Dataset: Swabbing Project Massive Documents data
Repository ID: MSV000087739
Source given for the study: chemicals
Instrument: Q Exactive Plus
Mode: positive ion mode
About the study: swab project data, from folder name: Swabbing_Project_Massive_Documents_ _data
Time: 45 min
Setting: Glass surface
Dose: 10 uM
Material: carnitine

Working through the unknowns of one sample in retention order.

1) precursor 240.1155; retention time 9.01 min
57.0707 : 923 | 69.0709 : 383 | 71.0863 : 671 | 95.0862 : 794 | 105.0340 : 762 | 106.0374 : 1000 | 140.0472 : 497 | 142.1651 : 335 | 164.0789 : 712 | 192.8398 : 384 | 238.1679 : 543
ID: Tentative composition C13H19ClNO+. A better scan would help confirm this. (p = 0.72).
Assigned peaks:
  m/z 57.0707 C4H9+ (loss of C9H10ClNO)
  m/z 69.0709 C5H9+ (loss of C8H10ClNO)
  m/z 71.0863 C5H11+ (loss of C8H8ClNO)
  m/z 95.0862 C7H11+ (loss of C6H8ClNO)
  m/z 105.0340 C7H5O+ (loss of C6H14ClN)

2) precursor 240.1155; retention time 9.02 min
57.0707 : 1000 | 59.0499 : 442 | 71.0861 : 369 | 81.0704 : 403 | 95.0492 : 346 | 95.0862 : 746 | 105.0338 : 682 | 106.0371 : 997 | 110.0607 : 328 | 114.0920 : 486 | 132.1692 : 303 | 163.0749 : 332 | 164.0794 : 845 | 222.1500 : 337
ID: Tentative composition C13H19ClNO+. A better scan would help confirm this. (p = 0.72).
Assigned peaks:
  m/z 57.0707 C4H9+ (loss of C9H10ClNO)
  m/z 59.0499 C3H7O+ (loss of C10H12ClN)
  m/z 71.0861 C5H11+ (loss of C8H8ClNO)
  m/z 81.0704 C6H9+ (loss of C7H10ClNO)
  m/z 95.0492 C6H7O+ (loss of C7H12ClN)
  m/z 95.0862 C7H11+ (loss of C6H8ClNO)
  m/z 105.0338 C7H5O+ (loss of C6H14ClN)
  m/z 110.0607 C6H8NO+ (loss of C7H11Cl)
  m/z 114.0920 C6H12NO+ (loss of C7H7Cl)

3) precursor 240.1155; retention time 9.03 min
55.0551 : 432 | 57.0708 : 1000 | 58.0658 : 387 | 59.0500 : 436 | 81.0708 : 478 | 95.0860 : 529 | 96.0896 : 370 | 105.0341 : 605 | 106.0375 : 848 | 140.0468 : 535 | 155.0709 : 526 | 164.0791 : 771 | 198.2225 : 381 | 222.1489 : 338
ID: Tentative composition C13H19ClNO+. A better scan would help confirm this. (p = 0.72).
Assigned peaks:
  m/z 55.0551 C4H7+ (loss of C9H12ClNO)
  m/z 57.0708 C4H9+ (loss of C9H10ClNO)
  m/z 58.0658 C3H8N+ (loss of C10H11ClO)
  m/z 59.0500 C3H7O+ (loss of C10H12ClN)
  m/z 81.0708 C6H9+ (loss of C7H10ClNO)
  m/z 95.0860 C7H11+ (loss of C6H8ClNO)
  m/z 105.0341 C7H5O+ (loss of C6H14ClN)

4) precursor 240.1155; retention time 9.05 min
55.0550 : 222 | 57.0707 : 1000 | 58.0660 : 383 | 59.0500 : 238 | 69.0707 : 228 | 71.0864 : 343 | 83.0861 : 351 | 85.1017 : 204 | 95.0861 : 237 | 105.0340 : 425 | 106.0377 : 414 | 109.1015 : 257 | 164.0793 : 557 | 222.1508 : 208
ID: Tentative composition C13H19ClNO+. A better scan would help confirm this. (p = 0.72).
Assigned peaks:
  m/z 55.0550 C4H7+ (loss of C9H12ClNO)
  m/z 57.0707 C4H9+ (loss of C9H10ClNO)
  m/z 58.0660 C3H8N+ (loss of C10H11ClO)
  m/z 59.0500 C3H7O+ (loss of C10H12ClN)
  m/z 69.0707 C5H9+ (loss of C8H10ClNO)
  m/z 71.0864 C5H11+ (loss of C8H8ClNO)
  m/z 83.0861 C6H11+ (loss of C7H8ClNO)
  m/z 85.1017 C6H13+ (loss of C7H6ClNO)
  m/z 95.0861 C7H11+ (loss of C6H8ClNO)
  m/z 105.0340 C7H5O+ (loss of C6H14ClN)
  m/z 109.1015 C8H13+ (loss of C5H6ClNO)

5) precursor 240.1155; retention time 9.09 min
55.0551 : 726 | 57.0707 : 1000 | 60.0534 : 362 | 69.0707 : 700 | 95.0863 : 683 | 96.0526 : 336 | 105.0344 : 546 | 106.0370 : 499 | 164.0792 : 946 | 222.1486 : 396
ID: Tentative composition C13H19ClNO+. A better scan would help confirm this. (p = 0.72).
Assigned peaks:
  m/z 55.0551 C4H7+ (loss of C9H12ClNO)
  m/z 57.0707 C4H9+ (loss of C9H10ClNO)
  m/z 69.0707 C5H9+ (loss of C8H10ClNO)
  m/z 95.0863 C7H11+ (loss of C6H8ClNO)
  m/z 105.0344 C7H5O+ (loss of C6H14ClN)

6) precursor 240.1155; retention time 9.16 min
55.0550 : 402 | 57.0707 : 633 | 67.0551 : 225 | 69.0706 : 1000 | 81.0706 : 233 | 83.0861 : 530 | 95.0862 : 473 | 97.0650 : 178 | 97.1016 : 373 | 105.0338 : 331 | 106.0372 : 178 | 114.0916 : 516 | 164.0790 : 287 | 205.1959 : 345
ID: Tentative composition C13H19ClNO+. A better scan would help confirm this. (p = 0.74).
Assigned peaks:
  m/z 55.0550 C4H7+ (loss of C9H12ClNO)
  m/z 57.0707 C4H9+ (loss of C9H10ClNO)
  m/z 67.0551 C5H7+ (loss of C8H12ClNO)
  m/z 69.0706 C5H9+ (loss of C8H10ClNO)
  m/z 81.0706 C6H9+ (loss of C7H10ClNO)
  m/z 83.0861 C6H11+ (loss of C7H8ClNO)
  m/z 95.0862 C7H11+ (loss of C6H8ClNO)
  m/z 97.0650 C6H9O+ (loss of C7H10ClN)
  m/z 97.1016 C7H13+ (loss of C6H6ClNO)
  m/z 105.0338 C7H5O+ (loss of C6H14ClN)
  m/z 114.0916 C6H12NO+ (loss of C7H7Cl)

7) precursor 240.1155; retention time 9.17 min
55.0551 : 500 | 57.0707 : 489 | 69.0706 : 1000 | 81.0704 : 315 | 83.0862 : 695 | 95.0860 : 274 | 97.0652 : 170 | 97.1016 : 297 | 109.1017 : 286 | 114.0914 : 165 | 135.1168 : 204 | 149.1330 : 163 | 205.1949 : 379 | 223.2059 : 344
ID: Tentative composition C13H19ClNO+. (p = 0.53).
Assigned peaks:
  m/z 55.0551 C4H7+ (loss of C9H12ClNO)
  m/z 57.0707 C4H9+ (loss of C9H10ClNO)
  m/z 69.0706 C5H9+ (loss of C8H10ClNO)
  m/z 81.0704 C6H9+ (loss of C7H10ClNO)
  m/z 83.0862 C6H11+ (loss of C7H8ClNO)
  m/z 95.0860 C7H11+ (loss of C6H8ClNO)
  m/z 97.0652 C6H9O+ (loss of C7H10ClN)
  m/z 97.1016 C7H13+ (loss of C6H6ClNO)
  m/z 109.1017 C8H13+ (loss of C5H6ClNO)
  m/z 114.0914 C6H12NO+ (loss of C7H7Cl)
  m/z 135.1168 C10H15+ (loss of C3H4ClNO)
  m/z 149.1330 C11H17+ (loss of C2H2ClNO)

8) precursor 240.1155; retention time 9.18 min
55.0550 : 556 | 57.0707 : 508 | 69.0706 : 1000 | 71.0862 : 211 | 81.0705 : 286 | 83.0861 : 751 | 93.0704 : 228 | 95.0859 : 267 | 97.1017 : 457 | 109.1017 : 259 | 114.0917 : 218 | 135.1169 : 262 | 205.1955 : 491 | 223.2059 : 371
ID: Tentative composition C13H19ClNO+. (p = 0.53).
Assigned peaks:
  m/z 55.0550 C4H7+ (loss of C9H12ClNO)
  m/z 57.0707 C4H9+ (loss of C9H10ClNO)
  m/z 69.0706 C5H9+ (loss of C8H10ClNO)
  m/z 71.0862 C5H11+ (loss of C8H8ClNO)
  m/z 81.0705 C6H9+ (loss of C7H10ClNO)
  m/z 83.0861 C6H11+ (loss of C7H8ClNO)
  m/z 93.0704 C7H9+ (loss of C6H10ClNO)
  m/z 95.0859 C7H11+ (loss of C6H8ClNO)
  m/z 97.1017 C7H13+ (loss of C6H6ClNO)
  m/z 109.1017 C8H13+ (loss of C5H6ClNO)
  m/z 114.0917 C6H12NO+ (loss of C7H7Cl)
  m/z 135.1169 C10H15+ (loss of C3H4ClNO)

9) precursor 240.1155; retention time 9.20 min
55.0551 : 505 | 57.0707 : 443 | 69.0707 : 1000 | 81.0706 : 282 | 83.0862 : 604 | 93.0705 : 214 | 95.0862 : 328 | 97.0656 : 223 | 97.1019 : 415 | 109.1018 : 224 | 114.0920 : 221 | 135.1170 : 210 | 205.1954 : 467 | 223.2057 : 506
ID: Tentative composition C13H19ClNO+. (p = 0.53).
Assigned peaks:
  m/z 55.0551 C4H7+ (loss of C9H12ClNO)
  m/z 57.0707 C4H9+ (loss of C9H10ClNO)
  m/z 69.0707 C5H9+ (loss of C8H10ClNO)
  m/z 81.0706 C6H9+ (loss of C7H10ClNO)
  m/z 83.0862 C6H11+ (loss of C7H8ClNO)
  m/z 93.0705 C7H9+ (loss of C6H10ClNO)
  m/z 95.0862 C7H11+ (loss of C6H8ClNO)
  m/z 97.0656 C6H9O+ (loss of C7H10ClN)
  m/z 97.1019 C7H13+ (loss of C6H6ClNO)
  m/z 109.1018 C8H13+ (loss of C5H6ClNO)
  m/z 114.0920 C6H12NO+ (loss of C7H7Cl)
  m/z 135.1170 C10H15+ (loss of C3H4ClNO)

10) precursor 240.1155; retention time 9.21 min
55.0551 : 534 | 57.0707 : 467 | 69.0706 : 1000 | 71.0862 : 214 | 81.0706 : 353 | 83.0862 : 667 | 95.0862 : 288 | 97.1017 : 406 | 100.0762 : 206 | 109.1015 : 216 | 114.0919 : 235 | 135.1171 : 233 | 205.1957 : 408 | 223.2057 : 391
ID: Tentative composition C13H19ClNO+. (p = 0.53).
Assigned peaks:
  m/z 55.0551 C4H7+ (loss of C9H12ClNO)
  m/z 57.0707 C4H9+ (loss of C9H10ClNO)
  m/z 69.0706 C5H9+ (loss of C8H10ClNO)
  m/z 71.0862 C5H11+ (loss of C8H8ClNO)
  m/z 81.0706 C6H9+ (loss of C7H10ClNO)
  m/z 83.0862 C6H11+ (loss of C7H8ClNO)
  m/z 95.0862 C7H11+ (loss of C6H8ClNO)
  m/z 97.1017 C7H13+ (loss of C6H6ClNO)
  m/z 100.0762 C5H10NO+ (loss of C8H9Cl)
  m/z 109.1015 C8H13+ (loss of C5H6ClNO)
  m/z 114.0919 C6H12NO+ (loss of C7H7Cl)
  m/z 135.1171 C10H15+ (loss of C3H4ClNO)

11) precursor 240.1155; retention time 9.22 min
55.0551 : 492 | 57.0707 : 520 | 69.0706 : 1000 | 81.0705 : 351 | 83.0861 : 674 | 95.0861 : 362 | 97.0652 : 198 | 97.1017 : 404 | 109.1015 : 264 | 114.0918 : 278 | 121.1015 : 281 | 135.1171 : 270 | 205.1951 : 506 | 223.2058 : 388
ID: Tentative composition C13H19ClNO+. (p = 0.53).
Assigned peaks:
  m/z 55.0551 C4H7+ (loss of C9H12ClNO)
  m/z 57.0707 C4H9+ (loss of C9H10ClNO)
  m/z 69.0706 C5H9+ (loss of C8H10ClNO)
  m/z 81.0705 C6H9+ (loss of C7H10ClNO)
  m/z 83.0861 C6H11+ (loss of C7H8ClNO)
  m/z 95.0861 C7H11+ (loss of C6H8ClNO)
  m/z 97.0652 C6H9O+ (loss of C7H10ClN)
  m/z 97.1017 C7H13+ (loss of C6H6ClNO)
  m/z 109.1015 C8H13+ (loss of C5H6ClNO)
  m/z 114.0918 C6H12NO+ (loss of C7H7Cl)
  m/z 135.1171 C10H15+ (loss of C3H4ClNO)

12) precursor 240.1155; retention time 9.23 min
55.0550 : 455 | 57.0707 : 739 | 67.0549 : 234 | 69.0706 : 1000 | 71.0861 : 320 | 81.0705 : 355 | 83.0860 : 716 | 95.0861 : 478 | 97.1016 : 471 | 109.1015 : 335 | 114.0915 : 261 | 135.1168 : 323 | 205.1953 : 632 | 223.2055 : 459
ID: Tentative composition C13H19ClNO+. (p = 0.53).
Assigned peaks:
  m/z 55.0550 C4H7+ (loss of C9H12ClNO)
  m/z 57.0707 C4H9+ (loss of C9H10ClNO)
  m/z 67.0549 C5H7+ (loss of C8H12ClNO)
  m/z 69.0706 C5H9+ (loss of C8H10ClNO)
  m/z 71.0861 C5H11+ (loss of C8H8ClNO)
  m/z 81.0705 C6H9+ (loss of C7H10ClNO)
  m/z 83.0860 C6H11+ (loss of C7H8ClNO)
  m/z 95.0861 C7H11+ (loss of C6H8ClNO)
  m/z 97.1016 C7H13+ (loss of C6H6ClNO)
  m/z 109.1015 C8H13+ (loss of C5H6ClNO)
  m/z 114.0915 C6H12NO+ (loss of C7H7Cl)
  m/z 135.1168 C10H15+ (loss of C3H4ClNO)

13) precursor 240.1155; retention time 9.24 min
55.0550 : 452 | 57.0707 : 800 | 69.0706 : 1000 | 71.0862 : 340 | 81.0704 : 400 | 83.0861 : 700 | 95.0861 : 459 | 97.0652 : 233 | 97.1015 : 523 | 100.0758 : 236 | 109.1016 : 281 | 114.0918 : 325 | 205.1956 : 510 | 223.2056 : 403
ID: Tentative composition C13H19ClNO+. (p = 0.53).
Assigned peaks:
  m/z 55.0550 C4H7+ (loss of C9H12ClNO)
  m/z 57.0707 C4H9+ (loss of C9H10ClNO)
  m/z 69.0706 C5H9+ (loss of C8H10ClNO)
  m/z 71.0862 C5H11+ (loss of C8H8ClNO)
  m/z 81.0704 C6H9+ (loss of C7H10ClNO)
  m/z 83.0861 C6H11+ (loss of C7H8ClNO)
  m/z 95.0861 C7H11+ (loss of C6H8ClNO)
  m/z 97.0652 C6H9O+ (loss of C7H10ClN)
  m/z 97.1015 C7H13+ (loss of C6H6ClNO)
  m/z 100.0758 C5H10NO+ (loss of C8H9Cl)
  m/z 109.1016 C8H13+ (loss of C5H6ClNO)
  m/z 114.0918 C6H12NO+ (loss of C7H7Cl)

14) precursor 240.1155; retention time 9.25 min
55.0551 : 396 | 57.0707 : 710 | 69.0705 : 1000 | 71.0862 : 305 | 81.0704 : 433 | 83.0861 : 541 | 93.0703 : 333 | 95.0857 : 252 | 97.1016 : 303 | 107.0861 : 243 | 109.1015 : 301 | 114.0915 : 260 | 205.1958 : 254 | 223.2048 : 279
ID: Tentative composition C13H19ClNO+. (p = 0.53).
Assigned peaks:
  m/z 55.0551 C4H7+ (loss of C9H12ClNO)
  m/z 57.0707 C4H9+ (loss of C9H10ClNO)
  m/z 69.0705 C5H9+ (loss of C8H10ClNO)
  m/z 71.0862 C5H11+ (loss of C8H8ClNO)
  m/z 81.0704 C6H9+ (loss of C7H10ClNO)
  m/z 83.0861 C6H11+ (loss of C7H8ClNO)
  m/z 93.0703 C7H9+ (loss of C6H10ClNO)
  m/z 95.0857 C7H11+ (loss of C6H8ClNO)
  m/z 97.1016 C7H13+ (loss of C6H6ClNO)
  m/z 107.0861 C8H11+ (loss of C5H8ClNO)
  m/z 109.1015 C8H13+ (loss of C5H6ClNO)
  m/z 114.0915 C6H12NO+ (loss of C7H7Cl)

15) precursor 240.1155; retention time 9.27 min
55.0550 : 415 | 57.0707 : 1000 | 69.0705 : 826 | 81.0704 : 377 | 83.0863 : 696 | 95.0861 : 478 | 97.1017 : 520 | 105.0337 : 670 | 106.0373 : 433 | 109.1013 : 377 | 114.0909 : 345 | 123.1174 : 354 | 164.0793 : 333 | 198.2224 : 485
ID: Tentative composition C13H19ClNO+. A better scan would help confirm this. (p = 0.74).
Assigned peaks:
  m/z 55.0550 C4H7+ (loss of C9H12ClNO)
  m/z 57.0707 C4H9+ (loss of C9H10ClNO)
  m/z 69.0705 C5H9+ (loss of C8H10ClNO)
  m/z 81.0704 C6H9+ (loss of C7H10ClNO)
  m/z 83.0863 C6H11+ (loss of C7H8ClNO)
  m/z 95.0861 C7H11+ (loss of C6H8ClNO)
  m/z 97.1017 C7H13+ (loss of C6H6ClNO)
  m/z 105.0337 C7H5O+ (loss of C6H14ClN)
  m/z 109.1013 C8H13+ (loss of C5H6ClNO)
  m/z 114.0909 C6H12NO+ (loss of C7H7Cl)
  m/z 123.1174 C9H15+ (loss of C4H4ClNO)
